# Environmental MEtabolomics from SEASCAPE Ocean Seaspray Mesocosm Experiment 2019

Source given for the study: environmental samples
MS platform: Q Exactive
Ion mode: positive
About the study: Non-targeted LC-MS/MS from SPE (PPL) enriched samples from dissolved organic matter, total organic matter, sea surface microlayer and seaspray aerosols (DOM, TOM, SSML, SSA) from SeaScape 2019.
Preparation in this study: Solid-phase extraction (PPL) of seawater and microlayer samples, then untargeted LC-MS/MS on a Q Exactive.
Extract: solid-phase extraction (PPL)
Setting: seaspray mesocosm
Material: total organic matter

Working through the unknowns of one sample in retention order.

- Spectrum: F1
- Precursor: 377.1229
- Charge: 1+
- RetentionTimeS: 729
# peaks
69.0697=0.17 C5H9+
123.0800=0.06 C8H11O+
133.1010=0.10 C10H13+
135.0804=0.05 C9H11O+
143.0338=0.11 C6H7O4+
149.0232=1.00 C8H5O3+
161.0956=0.07 C11H13O+
167.0340=0.07 C8H7O4+
187.1108=0.09 C13H15O+ (C6H6O7 lost)
193.0495=0.63 C10H9O4+ (C9H12O4 lost)
196.1327=0.12
217.0851=0.06 C13H13O3+ (C6H8O5 lost)
235.0970=0.21 C13H15O4+ (C6H6O4 lost)
249.1090=0.07
271.1342=0.06
273.1474=0.06
279.1226=0.22 C15H19O5+ (C4H2O3 lost)
285.1490=0.08
313.1809=0.08
345.1377=0.07
359.1859=0.07
377.1281=0.71
Interpretation: Ion formula probably C19H21O8+. Confidence 0.84.

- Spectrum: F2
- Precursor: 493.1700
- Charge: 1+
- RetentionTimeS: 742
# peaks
69.0697=0.02 C5H9+
107.0858=0.01
113.1299=0.01
123.0804=0.01
149.0231=0.07 C8H5O3+
149.0852=0.01
171.0058=0.08
173.1188=0.01
193.0490=0.02 C10H9O4+
223.0289=0.01
229.0486=0.02 C13H9O4+
229.1202=0.01
235.0963=0.10 C13H15O4+
256.8574=0.01
257.0784=0.40 C13H14NaO4+
259.0788=0.15 C9H16NaO7+
327.1442=0.03 C16H23O7+ (C6H7NaO4 lost)
333.1875=0.02
376.4600=0.01
405.2139=0.01
478.5676=0.01
493.1673=1.00 C22H30NaO11+ precursor
Interpretation: Ion formula probably C22H30NaO11+. Confidence 0.58.

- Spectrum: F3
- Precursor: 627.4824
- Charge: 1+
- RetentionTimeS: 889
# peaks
67.0540=0.31 C5H7+
79.0540=0.27 C6H7+
81.0696=0.70 C6H9+
93.0696=0.41 C7H9+
95.0853=0.91 C7H11+
105.0697=0.57 C8H9+
107.0853=0.45 C8H11+
109.1009=0.55 C8H13+
119.0855=0.38 C9H11+
121.1010=1.00 C9H13+
125.0596=0.29 C7H9O2+
131.0854=0.43 C10H11+
133.1010=0.51 C10H13+
135.1166=0.76 C10H15+
145.1012=0.49 C11H13+
147.1167=0.43 C11H15+
149.1326=0.48 C11H17+
159.1169=0.36 C12H15+
161.1326=0.31 C12H17+
163.1478=0.27 C12H19+
171.1168=0.27 C13H15+
175.1488=0.26 C13H19+
Interpretation: C36H67O8+; most likely C36H66O8 as [M+H]+. No structure assigned. Confidence 0.82.

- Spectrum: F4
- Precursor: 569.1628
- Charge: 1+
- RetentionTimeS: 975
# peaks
55.9728=0.06
70.0297=0.05
149.0238=0.15 C8H5O3+
167.0672=0.06 C7H12NaO3+
168.8210=0.05
171.0055=0.09
184.0732=0.05
187.0026=0.05
305.0634=1.00 C13H14NaO7+
343.2760=0.06
368.9453=0.05
391.6926=0.05
395.2829=0.05
403.1349=0.61 C19H24NaO8+ (C8H6O4 lost)
410.2956=0.05
425.0933=0.17
425.8565=0.05
428.1730=0.05
428.4905=0.06
453.1266=0.08
483.2924=0.05
484.8523=0.05
Interpretation: Ion formula probably C27H30NaO12+. Confidence 0.86.

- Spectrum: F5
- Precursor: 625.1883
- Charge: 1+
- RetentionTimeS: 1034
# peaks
114.9338=0.07
122.8916=0.07
149.0231=0.31 C8H5O3+
184.0730=0.07
193.0500=0.10 C10H9O4+
204.2567=0.07
217.0860=0.19 C13H13O3+
249.0776=0.17
257.0803=0.22 C15H13O4+
267.0861=0.07 C13H15O6+
269.0661=0.13 C12H13O7+
291.0499=0.17 C14H11O7+
335.1497=0.24 C18H23O6+
337.1325=0.16
353.0897=0.07
359.1119=0.15 C19H19O7+
467.1449=0.14
525.1525=0.73
553.2409=0.08
567.1192=0.11
567.2028=1.00
568.2026=0.11
Interpretation: C30H34NaO13+; most likely C30H34O13 as [M+Na]+. No structure assigned. A better scan would help confirm this. Confidence 0.90.

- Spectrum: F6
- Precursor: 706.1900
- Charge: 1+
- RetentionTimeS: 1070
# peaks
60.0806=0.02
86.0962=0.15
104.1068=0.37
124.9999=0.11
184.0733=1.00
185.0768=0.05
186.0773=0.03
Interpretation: By mass alone: 104.1068 C5H14NO+, 86.0962 C5H12N+. No confident formula. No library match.

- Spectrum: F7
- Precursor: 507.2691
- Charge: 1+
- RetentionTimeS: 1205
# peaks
57.0694=0.03
67.0542=0.02
71.0855=0.06 C5H11+
81.0699=0.06 C6H9+
83.0857=0.04
85.1012=0.05 C6H13+
95.0853=0.08 C7H11+
109.1011=0.06 C8H13+
123.1170=0.03
176.9923=0.05 C3H7NaO5P+
195.0030=1.00 C3H9NaO6P+
219.1744=0.31 C15H23O+
257.2486=0.06
313.2739=0.47 C19H37O3+ (C3H8NaO6P lost)
Interpretation: Probably LPG 16:0, C22H45O9P, as [M+Na]+. Confidence 0.86.

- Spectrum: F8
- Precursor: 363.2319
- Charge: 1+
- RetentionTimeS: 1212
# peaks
89.0600=0.04
107.0861=0.03
119.0859=0.03
131.0862=0.04 C10H11+
133.1011=1.00 C10H13+
145.1012=0.06 C11H13+
147.0809=0.04
149.0974=0.03
157.1023=0.04
159.1178=0.03
161.0971=0.03
171.1176=0.03
173.0965=0.06 C12H13O+ (C13H18O lost)
185.1331=0.04
197.1337=0.04
201.1283=0.04
211.1118=0.06 C15H15O+ (C10H16O lost)
225.1284=0.04
229.1234=0.03
243.1393=0.03
249.1270=0.06 C18H17O+ (C7H14O lost)
267.1765=0.03
Interpretation: Ion formula probably C25H31O2+. Confidence 0.61.
Candidates for C25H30O2 [M+H]+, with the chance of each: CC(C=O)=CC=CC(C)=CC=CC=C(C)C=CC=C(C)C=CC=C(C)C=O 10% | none of these 90%

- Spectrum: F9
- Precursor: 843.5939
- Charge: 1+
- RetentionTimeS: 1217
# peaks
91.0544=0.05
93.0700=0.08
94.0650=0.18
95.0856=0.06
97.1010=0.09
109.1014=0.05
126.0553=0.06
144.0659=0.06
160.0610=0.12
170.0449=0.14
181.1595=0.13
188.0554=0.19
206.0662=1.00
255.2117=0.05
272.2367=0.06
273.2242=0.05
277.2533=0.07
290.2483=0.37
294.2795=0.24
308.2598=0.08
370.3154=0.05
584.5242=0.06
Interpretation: By mass alone: 170.0449 C7H8NO4+, 144.0659 C6H10NO3+, 126.0553 C6H8NO2+, 97.1010 C7H13+, 95.0856 C7H11+, 94.0650 C6H8N+, 93.0700 C7H9+, 91.0544 C7H7+. No confident formula. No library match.

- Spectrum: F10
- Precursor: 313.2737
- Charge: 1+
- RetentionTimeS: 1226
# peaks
57.0332=0.15 C3H5O+
57.0697=0.57 C4H9+
67.0543=0.15 C5H7+
69.0698=0.21 C5H9+
71.0853=0.83 C5H11+
81.0698=0.39 C6H9+
83.0852=0.33 C6H11+
85.1009=0.71 C6H13+
89.0601=0.17
95.0854=0.80 C7H11+
97.1008=0.24 C7H13+
103.0758=0.10 C5H11O2+
109.1008=0.42 C8H13+
123.1170=0.23 C9H15+ (C10H22O3 lost)
197.1337=0.12
211.1488=0.11
239.2386=0.11
253.1947=0.44
257.2469=0.21 C16H33O2+ (C3H4O lost)
271.1519=0.13
283.1524=0.09
313.2747=1.00 C19H37O3+ precursor
Interpretation: Probably MG 16:0, C19H38O4, as [M+H-H2O]+. Confidence 0.89.

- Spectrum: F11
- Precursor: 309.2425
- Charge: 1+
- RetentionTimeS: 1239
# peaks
57.0333=0.14 C3H5O+
67.0541=0.47 C5H7+
69.0700=0.36 C5H9+
79.0545=0.13 C6H7+
81.0697=0.73 C6H9+
83.0853=0.35 C6H11+
91.0546=0.14 C7H7+
93.0697=0.27 C7H9+
95.0854=1.00 C7H11+
97.1008=0.18 C7H13+
105.0704=0.14 C8H9+
107.0857=0.16 C8H11+
109.1011=0.61 C8H13+
119.0855=0.21 C9H11+ (C10H22O3 lost)
121.1006=0.17 C9H13+ (C10H20O3 lost)
123.1166=0.22 C9H15+ (C10H18O3 lost)
133.1010=0.19 C10H13+ (C9H20O3 lost)
135.1164=0.19 C10H15+ (C9H18O3 lost)
147.1167=0.19 C11H15+ (C8H18O3 lost)
161.1335=0.12
193.0508=0.13
309.2452=0.44 C19H33O3+ precursor
Interpretation: A weak lead: MG 16:2, C19H34O4, [M+H-H2O]+. Confidence 0.56.

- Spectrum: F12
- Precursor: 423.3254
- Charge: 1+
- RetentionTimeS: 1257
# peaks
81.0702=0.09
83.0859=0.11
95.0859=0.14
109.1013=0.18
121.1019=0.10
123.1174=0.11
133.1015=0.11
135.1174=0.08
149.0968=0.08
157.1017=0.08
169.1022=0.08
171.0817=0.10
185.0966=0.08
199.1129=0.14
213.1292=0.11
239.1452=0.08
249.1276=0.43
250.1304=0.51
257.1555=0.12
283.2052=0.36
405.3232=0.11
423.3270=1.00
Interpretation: Ion formula probably C29H43O2+.

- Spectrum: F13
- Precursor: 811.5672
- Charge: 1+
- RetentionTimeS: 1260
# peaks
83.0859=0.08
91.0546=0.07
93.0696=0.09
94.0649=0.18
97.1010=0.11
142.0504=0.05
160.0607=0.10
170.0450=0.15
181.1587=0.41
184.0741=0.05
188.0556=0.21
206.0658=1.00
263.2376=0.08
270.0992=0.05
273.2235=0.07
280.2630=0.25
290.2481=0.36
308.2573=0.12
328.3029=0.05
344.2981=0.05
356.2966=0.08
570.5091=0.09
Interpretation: By mass alone: 170.0450 C7H8NO4+, 160.0607 C6H10NO4+, 97.1010 C7H13+, 94.0649 C6H8N+, 93.0696 C7H9+, 91.0546 C7H7+, 83.0859 C6H11+. No confident formula. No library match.

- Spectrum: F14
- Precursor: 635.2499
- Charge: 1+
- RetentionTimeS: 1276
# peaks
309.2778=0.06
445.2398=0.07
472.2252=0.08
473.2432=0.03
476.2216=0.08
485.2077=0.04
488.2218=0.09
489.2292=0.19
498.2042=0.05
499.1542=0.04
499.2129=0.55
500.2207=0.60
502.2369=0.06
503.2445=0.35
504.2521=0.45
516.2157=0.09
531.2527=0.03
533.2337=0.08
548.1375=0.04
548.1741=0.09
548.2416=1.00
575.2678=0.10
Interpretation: Formula candidates: C36H35N4O7+ (90% of fragment height). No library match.

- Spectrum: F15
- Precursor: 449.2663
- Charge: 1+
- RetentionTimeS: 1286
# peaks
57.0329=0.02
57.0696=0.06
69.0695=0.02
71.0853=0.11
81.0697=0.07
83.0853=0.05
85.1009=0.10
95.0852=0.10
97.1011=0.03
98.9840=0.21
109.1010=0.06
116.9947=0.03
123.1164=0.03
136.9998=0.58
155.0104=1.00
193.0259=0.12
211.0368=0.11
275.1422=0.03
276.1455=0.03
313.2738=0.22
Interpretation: Formula candidates: C22H42O7P+ (90% of fragment height). Top candidate: [M+H]+ of C22H41O7P. If C22H42O7P+: fragments: 313.2738 C19H37O3+, 211.0368 C6H12O6P+, 193.0259 C6H10O5P+, 155.0104 C3H8O5P+, 136.9998 C3H6O4P+, 109.1010 C8H13+, 98.9840 H4O4P+, 95.0852 C7H11+, 85.1009 C6H13+, 83.0853 C6H11+, 81.0697 C6H9+, 71.0853 C5H11+, 57.0696 C4H9+. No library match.

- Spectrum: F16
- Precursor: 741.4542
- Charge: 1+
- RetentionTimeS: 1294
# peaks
73.0281=0.05 C3H5O2+
81.0696=0.04 C6H9+
85.0282=0.10 C4H5O2+
91.0387=0.11 C3H7O3+
93.0697=0.09 C7H9+
95.0853=0.05 C7H11+
97.0281=0.09 C5H5O2+
107.0853=0.07 C8H11+
109.1012=0.04 C8H13+
121.1009=0.05 C9H13+
127.0387=0.07 C6H7O3+
133.1007=0.05 C10H13+
135.1168=0.13 C10H15+
149.1325=0.05 C11H17+
185.0422=0.07 C6H10NaO5+
215.1797=0.06 C16H23+
243.0838=0.12 C9H16NaO6+
307.2269=0.12 C19H31O3+
348.2904=0.05
491.2034=0.08
491.2613=1.00 C25H40NaO8+
492.2650=0.23
Interpretation: Ion formula probably C41H66NaO10+. Confidence 0.62.

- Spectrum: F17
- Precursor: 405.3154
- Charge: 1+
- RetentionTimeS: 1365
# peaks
69.0695=0.14 C5H9+
81.0700=0.05 C6H9+
97.1010=0.05 C7H13+
100.9400=0.05
107.0855=0.07 C8H11+
108.1175=0.05
118.0581=0.05
135.1165=0.08 C10H15+
163.1476=0.12 C12H19+
187.1112=0.13 C13H15O+
213.1270=0.07 C15H17O+ (C14H24 lost)
227.1424=0.05 C16H19O+ (C13H22 lost)
241.1592=0.22 C17H21O+ (C12H20 lost)
243.1743=0.05 C17H23O+ (C12H18 lost)
280.1824=0.36 C20H24O+•
281.1904=0.96 C20H25O+ (C9H16 lost)
293.1919=0.10
294.1993=0.10
295.2074=0.06
335.2401=0.12
377.3218=0.05
405.3154=1.00 C29H41O+ precursor
Interpretation: Ion formula probably C29H41O+. Confidence 0.87.
